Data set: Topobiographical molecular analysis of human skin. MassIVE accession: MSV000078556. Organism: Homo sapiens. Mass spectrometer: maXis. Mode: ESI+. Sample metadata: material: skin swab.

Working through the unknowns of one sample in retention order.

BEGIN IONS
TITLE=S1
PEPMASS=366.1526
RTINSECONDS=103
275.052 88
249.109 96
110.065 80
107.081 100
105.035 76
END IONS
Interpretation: Ion formula probably C16H25NNaO7+. Another ion of the same compound would help confirm this.

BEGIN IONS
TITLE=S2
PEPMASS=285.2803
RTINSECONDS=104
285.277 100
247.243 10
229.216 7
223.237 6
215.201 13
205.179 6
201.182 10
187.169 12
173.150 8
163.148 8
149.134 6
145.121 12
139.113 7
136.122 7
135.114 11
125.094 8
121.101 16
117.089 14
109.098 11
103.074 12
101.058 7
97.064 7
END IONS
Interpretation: Ion formula probably C18H37O2+. Estimated probability 0.79.
Peaks: m/z 285.277 C18H37O2+ precursor; m/z 229.216 C14H29O2+ (loss of C4H8); m/z 215.201 C13H27O2+ (loss of C5H10); m/z 201.182 C12H25O2+ (loss of C6H12); m/z 187.169 C11H23O2+ (loss of C7H14); m/z 145.121 C8H17O2+ (loss of C10H20); m/z 135.114 C10H15+ (loss of C8H22O2); m/z 125.094 C8H13O+ (loss of C10H24O); m/z 121.101 C9H13+ (loss of C9H24O2); m/z 117.089 C6H13O2+ (loss of C12H24); m/z 103.074 C5H11O2+ (loss of C13H26); m/z 101.058 C5H9O2+ (loss of C13H28); m/z 97.064 C6H9O+ (loss of C12H28O)

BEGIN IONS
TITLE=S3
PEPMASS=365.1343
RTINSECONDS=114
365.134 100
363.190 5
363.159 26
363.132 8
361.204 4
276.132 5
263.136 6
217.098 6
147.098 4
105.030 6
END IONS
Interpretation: The ion is C20H22NaO5+. Another ion of the same compound would help confirm this.

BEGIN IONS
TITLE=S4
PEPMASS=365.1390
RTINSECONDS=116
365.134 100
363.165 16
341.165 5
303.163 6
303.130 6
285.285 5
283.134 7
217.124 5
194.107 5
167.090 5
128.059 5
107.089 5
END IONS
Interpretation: Ion formula probably C20H22NaO5+. Another ion of the same compound would help confirm this.

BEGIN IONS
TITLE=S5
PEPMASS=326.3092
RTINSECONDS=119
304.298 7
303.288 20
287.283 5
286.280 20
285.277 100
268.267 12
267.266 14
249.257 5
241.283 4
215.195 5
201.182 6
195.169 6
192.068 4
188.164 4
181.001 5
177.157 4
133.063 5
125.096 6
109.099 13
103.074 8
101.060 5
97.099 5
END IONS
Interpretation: Ion formula probably C20H40NO2+. Estimated probability 0.69.
Peaks: m/z 285.277 C18H37O2+ (loss of C2H3N); m/z 267.266 C18H35O+ (loss of C2H5NO); m/z 249.257 C18H33+ (loss of C2H7NO2); m/z 201.182 C12H25O2+ (loss of C8H15N); m/z 188.164 C10H22NO2+ (loss of C10H18); m/z 125.096 C8H13O+; m/z 109.099 C8H13+; m/z 103.074 C5H11O2+; m/z 101.060 C5H9O2+; m/z 97.099 C7H13+

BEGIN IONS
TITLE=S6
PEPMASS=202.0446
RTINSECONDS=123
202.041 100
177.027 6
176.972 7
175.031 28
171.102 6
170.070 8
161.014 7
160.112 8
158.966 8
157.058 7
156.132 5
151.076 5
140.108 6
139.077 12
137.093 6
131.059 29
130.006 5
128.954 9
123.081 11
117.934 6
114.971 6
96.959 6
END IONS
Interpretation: [M+H]+ of C10H7N3S, probably Thiabendazole, c1ccc2[nH]c(-c3cscn3)nc2c1.

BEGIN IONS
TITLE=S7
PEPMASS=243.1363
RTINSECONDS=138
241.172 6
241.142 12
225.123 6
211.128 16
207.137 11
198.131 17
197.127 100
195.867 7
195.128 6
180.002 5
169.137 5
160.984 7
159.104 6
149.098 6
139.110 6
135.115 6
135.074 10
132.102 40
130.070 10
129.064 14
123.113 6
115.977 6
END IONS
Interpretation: Likely formula C11H18N2O4 ([M+H]+, ion C11H19N2O4+). Estimated probability 0.90.
Peaks: m/z 225.123 C11H17N2O3+ (loss of H2O); m/z 197.127 C10H17N2O2+ (loss of CH2O2); m/z 139.110 C9H15O+ (loss of C2H4N2O3); m/z 135.115 C10H15+ (loss of CH4N2O4); m/z 135.074 C4H11N2O3+ (loss of C7H8O); m/z 132.102 C6H14NO2+ (loss of C5H5NO2); m/z 129.064 C5H9N2O2+ (loss of C6H10O2)
Ranked candidates for C11H18N2O4 [M+H]+: Pyroglutamylleucine, CC(C)CC(NC(=O)C1CCC(=O)N1)C(=O)O, p=36%; PyroglutamylIsoleucine, CCC(C)C(NC(=O)C1CCC(=O)N1)C(=O)O, p=10%; something else, p=54%

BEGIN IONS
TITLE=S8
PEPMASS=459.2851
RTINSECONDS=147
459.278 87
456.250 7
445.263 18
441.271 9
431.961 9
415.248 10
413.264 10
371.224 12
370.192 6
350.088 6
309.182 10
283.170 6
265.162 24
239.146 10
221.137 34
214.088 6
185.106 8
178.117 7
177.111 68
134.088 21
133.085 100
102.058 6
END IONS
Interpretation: [M+H]+ of C20H42O11, probably decaethylene glycol, OCCOCCOCCOCCOCCOCCOCCOCCOCCOCCO. Estimated probability 0.82.
Peaks: m/z 459.278 C20H43O11+ precursor; m/z 445.263 C19H41O11+ (loss of CH2); m/z 441.271 C20H41O10+ (loss of H2O); m/z 415.248 C18H39O10+ (loss of C2H4O); m/z 371.224 C16H35O9+ (loss of C4H8O2); m/z 283.170 C12H27O7+ (loss of C8H16O4); m/z 265.162 C12H25O6+ (loss of C8H18O5); m/z 239.146 C10H23O6+; m/z 221.137 C10H21O5+; m/z 177.111 C8H17O4+; m/z 133.085 C6H13O3+
Ranked candidates for C20H42O11 [M+H]+: decaethylene glycol, OCCOCCOCCOCCOCCOCCOCCOCCOCCOCCO, p=82%; something else, p=18%

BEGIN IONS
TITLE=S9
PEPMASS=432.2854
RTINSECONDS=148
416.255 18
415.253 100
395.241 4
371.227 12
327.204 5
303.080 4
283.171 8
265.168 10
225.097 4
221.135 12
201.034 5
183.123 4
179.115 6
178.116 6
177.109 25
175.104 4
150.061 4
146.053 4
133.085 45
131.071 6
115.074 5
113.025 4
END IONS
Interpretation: [M+NH4]+ of C18H38O10, probably Nonaethylene glycol, OCCOCCOCCOCCOCCOCCOCCOCCOCCO. Likely class: Organooxygen compounds. Estimated probability 0.83.
Peaks: m/z 415.253 C18H39O10+ (loss of NH3); m/z 371.227 C16H35O9+ (loss of C2H7NO); m/z 283.171 C12H27O7+ (loss of C6H15NO3); m/z 221.135 C10H21O5+; m/z 177.109 C8H17O4+; m/z 133.085 C6H13O3+; m/z 131.071 C6H11O3+; m/z 115.074 C6H11O2+
Ranked candidates for C18H38O10 [M+NH4]+: Nonaethylene glycol, OCCOCCOCCOCCOCCOCCOCCOCCOCCO, p=83%; something else, p=17%

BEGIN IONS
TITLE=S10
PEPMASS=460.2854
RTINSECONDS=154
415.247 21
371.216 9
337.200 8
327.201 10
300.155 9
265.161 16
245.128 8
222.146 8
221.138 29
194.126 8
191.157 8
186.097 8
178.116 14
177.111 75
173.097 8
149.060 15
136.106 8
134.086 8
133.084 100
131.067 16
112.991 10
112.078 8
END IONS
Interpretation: [M+H]+ of C20H42O11, probably decaethylene glycol, OCCOCCOCCOCCOCCOCCOCCOCCOCCOCCO. The selected precursor is its M+1 isotope peak. Estimated probability 0.71.

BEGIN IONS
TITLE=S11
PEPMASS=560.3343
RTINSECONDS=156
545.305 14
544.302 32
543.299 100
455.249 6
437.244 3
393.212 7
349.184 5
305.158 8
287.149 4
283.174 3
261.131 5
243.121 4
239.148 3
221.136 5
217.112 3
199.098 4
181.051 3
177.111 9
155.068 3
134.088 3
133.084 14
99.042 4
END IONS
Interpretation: Ion formula probably C24H50NO13+. Estimated probability 0.66.
Peaks: m/z 543.299 C24H47O13+ (loss of NH3); m/z 455.249 C20H39O11+ (loss of C4H11NO2); m/z 305.158 C14H25O7+; m/z 287.149 C14H23O6+; m/z 261.131 C12H21O6+; m/z 221.136 C10H21O5+; m/z 177.111 C8H17O4+; m/z 133.084 C6H13O3+
Ranked candidates for C24H46O13 [M+NH4]+: OCCOCCOCCOCCOCCOC1COC2C(OCCOCCOCCOCCO)COC12 (in silico), p=9%; OCCOCCOCCOCCOCCOC=COC=COCCOCCOCCOCCOCCO (in silico), p=4%; O=C(O)CCCCC(=O)OCCOCCOCCOCCOCCOCCOCCOCCOCCO, p=3%; something else, p=84%

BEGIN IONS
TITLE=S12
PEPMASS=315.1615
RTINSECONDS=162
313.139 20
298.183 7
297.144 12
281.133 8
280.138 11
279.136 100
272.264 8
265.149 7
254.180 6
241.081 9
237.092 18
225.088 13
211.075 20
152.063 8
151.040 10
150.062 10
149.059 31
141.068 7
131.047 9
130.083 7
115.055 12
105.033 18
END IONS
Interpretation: Ion formula probably C19H23O4+. Estimated probability 0.59.
Peaks: m/z 297.144 C19H21O3+ (loss of H2O); m/z 279.136 C19H19O2+ (loss of 2 H2O); m/z 237.092 C16H13O2+ (loss of C3H10O2); m/z 225.088 C15H13O2+ (loss of C4H10O2); m/z 211.075 C14H11O2+ (loss of C5H12O2); m/z 151.040 C8H7O3+ (loss of C11H16O); m/z 149.059 C9H9O2+ (loss of C10H14O2); m/z 141.068 C11H9+ (loss of C8H14O4); m/z 131.047 C9H7O+ (loss of C10H16O3); m/z 115.055 C9H7+; m/z 105.033 C7H5O+

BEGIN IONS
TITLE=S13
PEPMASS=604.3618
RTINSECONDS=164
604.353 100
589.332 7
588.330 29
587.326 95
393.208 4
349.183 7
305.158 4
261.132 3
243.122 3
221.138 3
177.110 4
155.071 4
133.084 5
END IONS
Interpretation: Likely formula C26H50O14 ([M+NH4]+, ion C26H54NO14+). Estimated probability 0.90.
Peaks: m/z 604.353 C26H54NO14+ precursor; m/z 587.326 C26H51O14+ (loss of NH3); m/z 305.158 C14H25O7+; m/z 177.110 C8H17O4+; m/z 155.071 C8H11O3+; m/z 133.084 C6H13O3+

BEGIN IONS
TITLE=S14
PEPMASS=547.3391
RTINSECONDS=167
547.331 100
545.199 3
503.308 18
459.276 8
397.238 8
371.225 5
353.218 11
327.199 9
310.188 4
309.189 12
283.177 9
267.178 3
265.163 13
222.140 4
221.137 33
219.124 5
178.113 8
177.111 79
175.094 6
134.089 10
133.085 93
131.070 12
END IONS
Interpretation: Tentatively dodecaethylene glycol, OCCOCCOCCOCCOCCOCCOCCOCCOCCOCCOCCOCCO (C24H50O13, [M+H]+). Likely class: Organooxygen compounds. Estimated probability 0.68.
Peaks: m/z 547.331 C24H51O13+ precursor; m/z 503.308 C22H47O12+ (loss of C2H4O); m/z 459.276 C20H43O11+ (loss of C4H8O2); m/z 397.238 C18H37O9+ (loss of C6H14O4); m/z 371.225 C16H35O9+ (loss of C8H16O4); m/z 353.218 C16H33O8+ (loss of C8H18O5); m/z 327.199 C14H31O8+; m/z 309.189 C14H29O7+; m/z 283.177 C12H27O7+; m/z 265.163 C12H25O6+; m/z 221.137 C10H21O5+; m/z 219.124 C10H19O5+; m/z 177.111 C8H17O4+; m/z 175.094 C8H15O4+; m/z 133.085 C6H13O3+; m/z 131.070 C6H11O3+
Ranked candidates for C24H50O13 [M+H]+: dodecaethylene glycol, OCCOCCOCCOCCOCCOCCOCCOCCOCCOCCOCCOCCO, p=68%; something else, p=32%

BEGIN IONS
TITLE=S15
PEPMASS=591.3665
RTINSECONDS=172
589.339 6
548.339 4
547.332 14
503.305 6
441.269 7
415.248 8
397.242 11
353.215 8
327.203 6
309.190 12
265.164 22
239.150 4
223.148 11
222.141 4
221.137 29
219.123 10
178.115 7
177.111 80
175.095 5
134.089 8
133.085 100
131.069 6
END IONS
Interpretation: Tentatively HO-PEG13-OH, OCCOCCOCCOCCOCCOCCOCCOCCOCCOCCOCCOCCOCCO (C26H54O14, [M+H]+). Likely class: Organooxygen compounds. Estimated probability 0.60.
Peaks: m/z 547.332 C24H51O13+ (loss of C2H4O); m/z 503.305 C22H47O12+ (loss of C4H8O2); m/z 441.269 C20H41O10+ (loss of C6H14O4); m/z 415.248 C18H39O10+ (loss of C8H16O4); m/z 397.242 C18H37O9+ (loss of C8H18O5); m/z 353.215 C16H33O8+; m/z 327.203 C14H31O8+; m/z 309.190 C14H29O7+; m/z 265.164 C12H25O6+; m/z 223.148 C17H19+; m/z 221.137 C10H21O5+; m/z 219.123 C10H19O5+; m/z 177.111 C8H17O4+; m/z 175.095 C8H15O4+; m/z 133.085 C6H13O3+; m/z 131.069 C6H11O3+
Ranked candidates for C26H54O14 [M+H]+: HO-PEG13-OH, OCCOCCOCCOCCOCCOCCOCCOCCOCCOCCOCCOCCOCCO, p=60%; something else, p=40%

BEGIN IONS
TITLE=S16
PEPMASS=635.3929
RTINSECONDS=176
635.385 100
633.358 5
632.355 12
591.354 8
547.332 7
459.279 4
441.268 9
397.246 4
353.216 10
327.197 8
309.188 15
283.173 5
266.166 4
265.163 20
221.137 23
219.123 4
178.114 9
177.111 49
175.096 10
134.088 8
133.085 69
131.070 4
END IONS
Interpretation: Tentatively HO-PEG14-OH, OCCOCCOCCOCCOCCOCCOCCOCCOCCOCCOCCOCCOCCOCCO (C28H58O15, [M+H]+). Likely class: Organooxygen compounds. Estimated probability 0.64.
Peaks: m/z 635.385 C28H59O15+ precursor; m/z 591.354 C26H55O14+ (loss of C2H4O); m/z 547.332 C24H51O13+ (loss of C4H8O2); m/z 459.279 C20H43O11+ (loss of C8H16O4); m/z 441.268 C20H41O10+ (loss of C8H18O5); m/z 353.216 C16H33O8+; m/z 309.188 C14H29O7+; m/z 283.173 C12H27O7+; m/z 265.163 C12H25O6+; m/z 221.137 C10H21O5+; m/z 219.123 C10H19O5+; m/z 177.111 C8H17O4+; m/z 175.096 C8H15O4+; m/z 133.085 C6H13O3+; m/z 131.070 C6H11O3+
Ranked candidates for C28H58O15 [M+H]+: HO-PEG14-OH, OCCOCCOCCOCCOCCOCCOCCOCCOCCOCCOCCOCCOCCOCCO, p=64%; something else, p=36%

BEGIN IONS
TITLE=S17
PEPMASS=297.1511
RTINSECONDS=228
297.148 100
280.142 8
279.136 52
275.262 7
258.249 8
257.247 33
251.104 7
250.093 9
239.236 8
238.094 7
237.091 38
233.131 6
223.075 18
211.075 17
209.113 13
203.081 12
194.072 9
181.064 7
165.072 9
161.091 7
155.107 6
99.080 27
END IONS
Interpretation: Ion formula probably C19H21O3+. Estimated probability 0.73.
Peaks: m/z 297.148 C19H21O3+ precursor; m/z 279.136 C19H19O2+ (loss of H2O); m/z 251.104 C17H15O2+ (loss of C2H6O); m/z 237.091 C16H13O2+ (loss of C3H8O); m/z 233.131 C18H17+ (loss of CH2O2 + H2O); m/z 223.075 C15H11O2+ (loss of C4H10O); m/z 211.075 C14H11O2+ (loss of C5H10O); m/z 181.064 C13H9O+ (loss of C6H12O2); m/z 155.107 C9H15O2+ (loss of C10H6O); m/z 99.080 C6H11O+ (loss of C13H10O2)

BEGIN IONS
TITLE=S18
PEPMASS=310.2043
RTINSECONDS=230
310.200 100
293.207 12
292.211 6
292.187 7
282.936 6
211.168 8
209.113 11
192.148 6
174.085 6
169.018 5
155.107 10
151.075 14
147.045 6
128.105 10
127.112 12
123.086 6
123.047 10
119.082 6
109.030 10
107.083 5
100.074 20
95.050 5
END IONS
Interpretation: Ion formula probably C17H28NO4+.

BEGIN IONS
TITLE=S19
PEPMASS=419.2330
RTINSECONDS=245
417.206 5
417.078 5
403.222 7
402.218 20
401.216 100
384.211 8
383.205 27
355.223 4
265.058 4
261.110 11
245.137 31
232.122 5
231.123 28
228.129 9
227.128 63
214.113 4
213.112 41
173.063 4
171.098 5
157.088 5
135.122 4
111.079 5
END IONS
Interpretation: Ion formula probably C20H35O9+.
Peaks: m/z 401.216 C20H33O8+ (loss of H2O); m/z 383.205 C20H31O7+ (loss of 2 H2O); m/z 245.137 C12H21O5+ (loss of C8H14O4); m/z 231.123 C11H19O5+ (loss of C9H16O4); m/z 227.128 C12H19O4+ (loss of C8H16O5); m/z 213.112 C11H17O4+; m/z 111.079 C7H11O+

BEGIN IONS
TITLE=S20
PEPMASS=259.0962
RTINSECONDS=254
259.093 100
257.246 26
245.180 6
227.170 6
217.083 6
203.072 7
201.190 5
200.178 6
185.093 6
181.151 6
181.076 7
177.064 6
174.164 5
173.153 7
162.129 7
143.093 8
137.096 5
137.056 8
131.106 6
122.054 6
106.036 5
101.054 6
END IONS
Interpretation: Ion formula probably C13H16NaO4+. Another ion of the same compound would help confirm this.

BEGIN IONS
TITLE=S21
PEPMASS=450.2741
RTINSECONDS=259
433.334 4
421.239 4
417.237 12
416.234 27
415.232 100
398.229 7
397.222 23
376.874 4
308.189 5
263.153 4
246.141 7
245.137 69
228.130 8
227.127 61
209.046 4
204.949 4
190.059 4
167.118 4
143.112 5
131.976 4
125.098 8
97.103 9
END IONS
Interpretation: Ion formula probably C21H40NO9+.
Peaks: m/z 415.232 C21H35O8+ (loss of H2O + NH3); m/z 397.222 C21H33O7+ (loss of 2 H2O + NH3); m/z 245.137 C12H21O5+; m/z 227.127 C12H19O4+

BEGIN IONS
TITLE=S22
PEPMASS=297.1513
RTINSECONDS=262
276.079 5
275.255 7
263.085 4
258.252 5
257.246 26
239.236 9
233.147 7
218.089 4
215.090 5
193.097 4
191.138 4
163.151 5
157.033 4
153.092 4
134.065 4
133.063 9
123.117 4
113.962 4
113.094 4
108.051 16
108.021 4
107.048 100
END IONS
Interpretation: Likely formula C19H20O3 ([M+H]+, ion C19H21O3+). Estimated probability 0.80.
Peaks: m/z 153.092 C9H13O2+ (loss of C10H8O); m/z 133.063 C9H9O+ (loss of C10H12O2); m/z 107.048 C7H7O+ (loss of C12H14O2)
Ranked candidates for C19H20O3 [M+H]+: Platyphyllenone, O=C(C=CCCc1ccc(O)cc1)CCc1ccc(O)cc1, p=22%; something else, p=78%
